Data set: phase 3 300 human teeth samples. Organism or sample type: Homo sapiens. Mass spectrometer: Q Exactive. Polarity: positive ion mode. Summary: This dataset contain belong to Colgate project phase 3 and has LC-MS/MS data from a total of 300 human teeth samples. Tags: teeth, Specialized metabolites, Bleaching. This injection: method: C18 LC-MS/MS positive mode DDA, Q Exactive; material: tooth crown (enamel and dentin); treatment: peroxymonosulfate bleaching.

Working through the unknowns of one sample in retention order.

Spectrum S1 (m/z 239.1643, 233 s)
101.060:14[C5H9O2+ loss of C9H14O] 105.034:10[C7H5O+ loss of C7H18O2] 121.101:25[C9H13+ loss of C5H10O3] 123.081:100 124.084:4 139.112:5[C9H15O+ loss of C5H8O2] 163.076:6 163.112:12[C11H15O+ loss of C3H8O2]
Interpretation: Ion C14H23O3+, likely [M+H]+ of C14H22O3; structure open. (p = 0.85)

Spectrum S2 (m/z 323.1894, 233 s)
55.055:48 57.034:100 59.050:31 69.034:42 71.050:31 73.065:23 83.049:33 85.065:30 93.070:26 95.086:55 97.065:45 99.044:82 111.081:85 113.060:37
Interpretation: Ion C14H28NO7+, likely [M+NH4]+ of C14H24O7; structure open. What was isolated is the M+1 isotope of that ion. (p = 0.76)

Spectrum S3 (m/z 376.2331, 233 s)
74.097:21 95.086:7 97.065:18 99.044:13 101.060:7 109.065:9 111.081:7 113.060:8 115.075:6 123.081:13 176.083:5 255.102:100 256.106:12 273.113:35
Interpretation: Ion formula C18H34NO7+; adduct and structure open. A better scan would help confirm this. Some main peaks are unassigned, so the spectrum may be mixed.
